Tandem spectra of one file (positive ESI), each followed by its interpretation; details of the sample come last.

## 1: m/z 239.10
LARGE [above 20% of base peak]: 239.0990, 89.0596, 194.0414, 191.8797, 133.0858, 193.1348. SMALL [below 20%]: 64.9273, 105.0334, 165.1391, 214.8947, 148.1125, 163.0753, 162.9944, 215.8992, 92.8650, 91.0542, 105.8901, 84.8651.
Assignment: Low-mass fragments fit 133.0858 C6H13O3+, 89.0596 C4H9O2+. Commonly read as 133.0858 (polyethylene glycol unit), 89.0596 (polyethylene glycol unit), though other structures fit. Formula: undetermined. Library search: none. RT = 5.1 min

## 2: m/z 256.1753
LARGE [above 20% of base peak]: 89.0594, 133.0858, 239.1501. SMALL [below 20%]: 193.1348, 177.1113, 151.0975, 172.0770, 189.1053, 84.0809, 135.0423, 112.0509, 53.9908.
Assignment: Low-mass fragments fit 151.0975 C7H11N4+. Formula: undetermined. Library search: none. RT = 5.1 min

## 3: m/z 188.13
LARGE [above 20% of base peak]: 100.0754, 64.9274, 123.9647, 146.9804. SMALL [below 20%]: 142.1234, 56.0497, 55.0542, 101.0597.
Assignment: Low-mass fragments fit 56.0497 C3H6N+. Formula: undetermined. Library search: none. RT = 5.1 min

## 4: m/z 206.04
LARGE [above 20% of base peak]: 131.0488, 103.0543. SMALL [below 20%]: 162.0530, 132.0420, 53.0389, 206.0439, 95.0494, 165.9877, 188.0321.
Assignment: Low-mass fragments fit 103.0543 C8H7+, 53.0389 C4H5+. Formula: undetermined. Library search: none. RT = 5.1 min

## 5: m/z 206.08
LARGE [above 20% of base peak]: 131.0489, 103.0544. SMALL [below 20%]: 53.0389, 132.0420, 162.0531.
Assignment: Low-mass fragments fit 103.0544 C8H7+, 53.0389 C4H5+. Formula: undetermined. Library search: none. RT = 5.0 min

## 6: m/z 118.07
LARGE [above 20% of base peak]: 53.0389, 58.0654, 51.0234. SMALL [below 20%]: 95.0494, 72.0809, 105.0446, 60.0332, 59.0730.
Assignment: Low-mass fragments fit 72.0809 C4H10N+, 58.0654 C3H8N+. Formula: undetermined. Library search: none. RT = 4.9 min

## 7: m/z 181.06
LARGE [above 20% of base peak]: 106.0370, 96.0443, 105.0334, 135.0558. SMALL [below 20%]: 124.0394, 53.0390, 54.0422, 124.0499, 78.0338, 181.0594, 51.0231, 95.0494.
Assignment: Low-mass fragments fit 124.0394 C6H6NO2+, 96.0443 C5H6NO+, 78.0338 C5H4N+, 53.0390 C4H5+. Formula: undetermined. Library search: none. RT = 5.2 min

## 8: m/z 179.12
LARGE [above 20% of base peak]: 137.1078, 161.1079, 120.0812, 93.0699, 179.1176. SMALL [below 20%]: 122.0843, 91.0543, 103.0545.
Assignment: Low-mass fragments fit 161.1079 C10H13N2+, 137.1078 C8H13N2+, 120.0812 C8H10N+. Commonly read as 120.0812 (phenylalanine immonium), though other structures fit. Formula: undetermined. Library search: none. RT = 5.0 min

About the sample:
Organism: Homo sapiens
Mass spectrometer: Q Exactive
Sample: extract: chloroform/methanol/water (1:3:1); material: urine; clinical group: resistant hypertension patients; smoking: NonSmoker; method: pHILIC, Q Exactive, positive mode MS/MS
Project: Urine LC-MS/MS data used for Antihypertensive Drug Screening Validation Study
